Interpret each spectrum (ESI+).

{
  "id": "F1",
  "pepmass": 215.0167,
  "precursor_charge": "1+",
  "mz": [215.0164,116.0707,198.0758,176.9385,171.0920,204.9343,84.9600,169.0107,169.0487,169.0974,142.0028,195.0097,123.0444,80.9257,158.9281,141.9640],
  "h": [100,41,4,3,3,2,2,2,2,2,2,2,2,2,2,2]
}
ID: The ion is C6H8NaO7+. This ion alone may not settle the call. tR 0.6 min.

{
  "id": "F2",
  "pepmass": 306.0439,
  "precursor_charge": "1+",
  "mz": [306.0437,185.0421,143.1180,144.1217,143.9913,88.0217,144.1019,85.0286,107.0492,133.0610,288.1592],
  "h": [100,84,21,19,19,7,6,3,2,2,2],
  "ion": ["precursor","","","","C3H7NNaS2+ (C6H10O5 lost)","C3H6NS+","C7H14NO2+ (C2H3NaO3S2 lost)","","","",""]
}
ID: [M+Na]+ of C9H17NO5S2, probably CN(C)C(=S)SC1OC(CO)C(O)C(O)C1O. tR 0.6 min.
Chance of each structure for C9H17NO5S2 [M+Na]+: CN(C)C(=S)SC1OC(CO)C(O)C(O)C1O, p=72%; something else, p=28%

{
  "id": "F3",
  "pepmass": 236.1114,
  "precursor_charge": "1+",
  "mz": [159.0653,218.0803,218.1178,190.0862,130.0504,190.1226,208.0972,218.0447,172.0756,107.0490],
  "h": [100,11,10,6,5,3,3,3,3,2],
  "ion": ["C7H11O4+ (C2H7NO2 lost)","","","","","","","","",""]
}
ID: [M+NH4]+ of C9H14O6, probably triacetin, CC(=O)OCC(COC(C)=O)OC(C)=O. tR 0.7 min.
Chance of each structure for C9H14O6 [M+NH4]+: triacetin, CC(=O)OCC(COC(C)=O)OC(C)=O, p=80%; 1,1-diacetyloxypropan-2-yl acetate, CC(=O)OC(C)C(OC(C)=O)OC(C)=O, p=4%; something else, p=16%

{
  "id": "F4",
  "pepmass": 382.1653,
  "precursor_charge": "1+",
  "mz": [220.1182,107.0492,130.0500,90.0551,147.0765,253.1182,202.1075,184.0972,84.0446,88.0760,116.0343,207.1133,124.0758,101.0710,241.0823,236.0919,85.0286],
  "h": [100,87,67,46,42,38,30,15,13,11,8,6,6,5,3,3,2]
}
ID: Small ions: 147.0765 C5H11N2O3+, 130.0500 C5H8NO3+, 116.0343 C4H6NO3+, 101.0710 C4H9N2O+, 90.0551 C3H8NO2+, 88.0760 C4H10NO+, 84.0446 C4H6NO+. Ranked ion formulas (unconfirmed): C14H28N3O7S+, score 0.09. tR 0.7 min.

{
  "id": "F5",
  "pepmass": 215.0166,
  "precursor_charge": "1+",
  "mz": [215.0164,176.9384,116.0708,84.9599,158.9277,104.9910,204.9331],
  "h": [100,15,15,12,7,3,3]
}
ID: The ion is C6H8NaO7+. This ion alone may not settle the call. tR 0.7 min.

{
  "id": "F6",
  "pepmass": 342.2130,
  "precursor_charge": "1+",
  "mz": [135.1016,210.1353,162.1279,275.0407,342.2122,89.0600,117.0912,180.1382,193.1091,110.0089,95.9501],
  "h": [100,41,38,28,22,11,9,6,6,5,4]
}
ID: Small ions: 135.1016 C6H15O3+, 89.0600 C4H9O2+. tR 0.7 min.

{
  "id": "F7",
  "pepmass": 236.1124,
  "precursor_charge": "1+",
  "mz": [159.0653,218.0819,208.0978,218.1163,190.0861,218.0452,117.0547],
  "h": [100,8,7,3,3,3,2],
  "ion": ["C7H11O4+ (C2H7NO2 lost)","","","","","",""]
}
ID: [M+NH4]+ of C9H14O6; best candidate, uncertain: triacetin, CC(=O)OCC(COC(C)=O)OC(C)=O. tR 0.7 min.
Chance of each structure for C9H14O6 [M+NH4]+: triacetin, CC(=O)OCC(COC(C)=O)OC(C)=O, p=56%; something else, p=44%

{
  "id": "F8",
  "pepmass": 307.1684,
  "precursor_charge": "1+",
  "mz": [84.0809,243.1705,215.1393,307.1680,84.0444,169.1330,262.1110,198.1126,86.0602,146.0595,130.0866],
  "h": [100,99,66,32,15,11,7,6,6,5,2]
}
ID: Ranked ion formulas (unconfirmed): C13H27N2O4S+, score 0.72. The first would be C13H26N2O4S as [M+H]+. If C13H27N2O4S+: fragments: 262.1110 C11H20NO4S+, 243.1705 C12H23N2O3+, 215.1393 C10H19N2O3+, 198.1126 C10H16NO3+, 169.1330 C9H17N2O+, 146.0595 C9H8NO+, 86.0602 C4H8NO+, 84.0809 C5H10N+, 84.0444 C4H6NO+. tR 1.0 min.

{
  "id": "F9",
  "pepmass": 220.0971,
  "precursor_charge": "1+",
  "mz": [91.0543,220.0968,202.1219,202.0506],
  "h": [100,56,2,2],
  "ion": ["C7H7+ (C5H7NO3 lost)","precursor","",""]
}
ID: Ion formula probably C12H14NO3+. tR 1.1 min.

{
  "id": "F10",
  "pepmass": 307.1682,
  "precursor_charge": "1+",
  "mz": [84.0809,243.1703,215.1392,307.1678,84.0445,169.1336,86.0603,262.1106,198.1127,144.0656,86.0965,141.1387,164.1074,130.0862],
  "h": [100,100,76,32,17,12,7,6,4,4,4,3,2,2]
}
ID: Ranked ion formulas (unconfirmed): C13H27N2O4S+, score 0.73. The first would be C13H26N2O4S as [M+H]+. If C13H27N2O4S+: peaks explained: 262.1106 C11H20NO4S+, 243.1703 C12H23N2O3+, 215.1392 C10H19N2O3+, 198.1127 C10H16NO3+, 169.1336 C9H17N2O+, 144.0656 C6H10NO3+, 86.0603 C4H8NO+, 84.0809 C5H10N+, 84.0445 C4H6NO+. tR 1.2 min.

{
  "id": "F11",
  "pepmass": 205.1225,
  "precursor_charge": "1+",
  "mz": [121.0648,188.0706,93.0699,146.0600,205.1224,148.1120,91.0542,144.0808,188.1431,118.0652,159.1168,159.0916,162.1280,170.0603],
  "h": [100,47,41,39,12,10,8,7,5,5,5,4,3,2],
  "ion": ["C8H9O+ (C5H8O lost)","","C7H9+ (C6H8O2 lost)","","precursor","","C7H7+ (C6H10O2 lost)","","","","C12H15+ (CH2O2 lost)","","",""]
}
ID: The ion is C13H17O2+. A better scan would help confirm this. tR 1.4 min.

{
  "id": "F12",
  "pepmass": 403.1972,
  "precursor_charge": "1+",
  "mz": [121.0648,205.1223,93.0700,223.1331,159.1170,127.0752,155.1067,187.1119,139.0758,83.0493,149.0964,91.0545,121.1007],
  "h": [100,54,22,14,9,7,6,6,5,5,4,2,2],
  "ion": ["C8H9O+","C13H17O2+ (C6H14O7 lost)","C7H9+","C13H19O3+ (C6H12O6 lost)","C12H15+","C7H11O2+","C9H15O2+","C13H15O+","C8H11O2+","C5H7O+","C10H13O+","",""]
}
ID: Likely formula C19H30O9 ([M+H]+, ion C19H31O9+). tR 1.4 min.

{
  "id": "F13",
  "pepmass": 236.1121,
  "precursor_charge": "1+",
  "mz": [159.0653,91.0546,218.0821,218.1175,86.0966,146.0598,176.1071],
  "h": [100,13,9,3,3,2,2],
  "ion": ["C7H11O4+ (C2H7NO2 lost)","C7H7+ (C2H11NO6 lost)","","","","",""]
}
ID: [M+NH4]+ of C9H14O6, probably triacetin, CC(=O)OCC(COC(C)=O)OC(C)=O. tR 1.4 min.
Chance of each structure for C9H14O6 [M+NH4]+: triacetin, CC(=O)OCC(COC(C)=O)OC(C)=O, p=86%; 1,1-diacetyloxypropan-2-yl acetate, CC(=O)OC(C)C(OC(C)=O)OC(C)=O, p=4%; something else, p=10%

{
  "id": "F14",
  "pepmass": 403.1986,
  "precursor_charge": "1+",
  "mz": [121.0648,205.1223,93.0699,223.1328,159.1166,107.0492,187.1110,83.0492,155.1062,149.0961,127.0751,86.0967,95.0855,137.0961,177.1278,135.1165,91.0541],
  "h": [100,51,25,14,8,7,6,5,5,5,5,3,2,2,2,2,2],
  "ion": ["C8H9O+","C13H17O2+ (C6H14O7 lost)","C7H9+","C13H19O3+ (C6H12O6 lost)","C12H15+","C7H7O+","C13H15O+","C5H7O+","C9H15O2+","C10H13O+","C7H11O2+","","","","","",""]
}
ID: Likely formula C19H30O9 ([M+H]+, ion C19H31O9+). tR 1.5 min.

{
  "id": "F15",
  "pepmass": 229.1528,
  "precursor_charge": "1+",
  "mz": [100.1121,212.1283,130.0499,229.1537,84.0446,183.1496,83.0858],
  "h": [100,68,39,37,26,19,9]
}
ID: Small ions: 130.0499 C5H8NO3+, 100.1121 C6H14N+, 84.0446 C4H6NO+. Often a marker: 84.0446 (glutamate or glutamine fragment); isomers are possible. tR 1.6 min.

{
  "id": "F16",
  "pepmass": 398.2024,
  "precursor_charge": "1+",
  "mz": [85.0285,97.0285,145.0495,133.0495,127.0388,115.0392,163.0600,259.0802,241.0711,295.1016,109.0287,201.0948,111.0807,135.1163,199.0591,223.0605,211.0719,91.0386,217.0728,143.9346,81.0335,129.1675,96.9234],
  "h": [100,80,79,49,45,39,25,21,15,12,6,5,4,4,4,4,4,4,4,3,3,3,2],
  "ion": ["C4H5O2+","C5H5O2+","C6H9O4+","C5H9O4+","C6H7O3+","C5H7O3+","C6H11O5+","","","C11H19O9+ (C5H13NO lost)","C6H5O2+","","C7H11O+","C10H15+","C9H11O5+ (C7H21NO5 lost)","","","","","","","",""]
}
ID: Tentatively C=C(C)CCOC1OC(COC2OCC(O)C(O)C2O)C(O)C(O)C1O or a related isomer (C16H28O10, [M+NH4]+). Likely class: Fatty Acyls. tR 1.6 min.
Chance of each structure for C16H28O10 [M+NH4]+: C=C(C)CCOC1OC(COC2OCC(O)C(O)C2O)C(O)C(O)C1O, p=8%; C=C(C)CCOC1OC(COC2OC(CO)C(O)C2O)C(O)C(O)C1O, p=5%; CCC=CCOC1OC(COC2OCC(O)C(O)C2O)C(O)C(O)C1O, p=5%; something else, p=82%

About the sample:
Organism: Cucumis melo
Acquired on: Q Exactive
Treatment: uninoculated control
Material: stem 5
Study: bacterized plants
Keywords: Bacterized plants
